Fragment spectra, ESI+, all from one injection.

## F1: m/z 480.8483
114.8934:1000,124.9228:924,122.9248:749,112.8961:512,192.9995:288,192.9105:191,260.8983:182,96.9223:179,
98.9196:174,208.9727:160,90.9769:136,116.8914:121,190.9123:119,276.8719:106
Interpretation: Likely inorganic or metal-containing ion. It comes off at 1.8 min.

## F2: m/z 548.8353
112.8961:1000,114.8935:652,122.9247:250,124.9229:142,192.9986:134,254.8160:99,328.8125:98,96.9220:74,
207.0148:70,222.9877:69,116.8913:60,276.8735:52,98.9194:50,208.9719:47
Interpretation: Likely inorganic or metal-containing ion. It comes off at 1.9 min.

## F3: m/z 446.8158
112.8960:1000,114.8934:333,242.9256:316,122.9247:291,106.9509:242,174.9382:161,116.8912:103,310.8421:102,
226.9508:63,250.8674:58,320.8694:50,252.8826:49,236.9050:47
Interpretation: Likely inorganic or metal-containing ion. It comes off at 1.9 min.

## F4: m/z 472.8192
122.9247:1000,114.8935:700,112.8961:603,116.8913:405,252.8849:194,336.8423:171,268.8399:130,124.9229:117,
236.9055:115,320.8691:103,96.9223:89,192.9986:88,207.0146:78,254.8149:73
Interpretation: Likely inorganic or metal-containing ion. It comes off at 1.9 min.

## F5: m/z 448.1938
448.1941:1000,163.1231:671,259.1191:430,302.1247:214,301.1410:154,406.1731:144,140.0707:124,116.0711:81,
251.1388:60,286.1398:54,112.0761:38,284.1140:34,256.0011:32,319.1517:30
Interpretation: Likely formula C19H25N7O6 ([M+H]+, ion C19H26N7O6+). A better scan would help confirm this. It comes off at 2.0 min.
Assigned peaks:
448.1941: C19H26N7O6+ (precursor)
406.1731: C18H24N5O6+ loss of CH2N2
319.1517: C14H19N6O3+
302.1247: C14H16N5O3+
301.1410: C14H17N6O2+
286.1398: C12H20N3O5+
259.1191: C13H15N4O2+
251.1388: C13H19N2O3+
163.1231: C10H15N2+
140.0707: C7H10NO2+
116.0711: C5H10NO2+
112.0761: C6H10NO+
Candidates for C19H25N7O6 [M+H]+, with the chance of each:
NC1=NC2NCC(CNc3ccc(C(=O)NC(CCC(=O)O)C(=O)O)cc3)NC2C(=O)N1 (0.13)
NC1(CNc2ccc(C(=O)NC(CCC(=O)O)C(=O)O)cc2)NC(=O)C2=C(NCCN2)N1 (0.03)
something else (0.84)

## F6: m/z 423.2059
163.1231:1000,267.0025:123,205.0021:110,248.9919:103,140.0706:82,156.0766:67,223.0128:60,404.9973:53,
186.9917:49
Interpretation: Tentative composition C20H31N4O4S+. It comes off at 2.3 min.
Assigned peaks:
205.0021: C4H5N4O4S+
186.9917: C4H3N4O3S+
163.1231: C10H15N2+
156.0766: C6H10N3O2+
140.0706: C7H10NO2+

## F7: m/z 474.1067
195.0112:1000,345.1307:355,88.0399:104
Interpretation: Candidate ion formulas, none certain: C23H25ClN3O2S2+ (score 0.10, explains 76%). Fragments with one fitting formula: 88.0399 C3H6NO2+. It comes off at 3.1 min.

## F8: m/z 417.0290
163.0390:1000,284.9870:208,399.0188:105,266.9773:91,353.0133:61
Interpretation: Candidate ion formulas, none certain: C15H18BrN2O7+ (score 0.74, explains 76%). The first would be C15H17BrN2O7 as [M+H]+. Under C15H18BrN2O7+: main product ions: 399.0188 C15H16BrN2O6+, 353.0133 C14H14BrN2O4+, 284.9870 C10H10BrN2O3+, 266.9773 C10H8BrN2O2+, 163.0390 C9H7O3+. Neutral losses: H2O to 399.0188, C5H8O4 to 284.9870. It comes off at 3.2 min.

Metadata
Source given for the study: Viridiplantae
Mass spectrometer: Orbitrap Fusion
Setting: botanical garden, adult live plants
Data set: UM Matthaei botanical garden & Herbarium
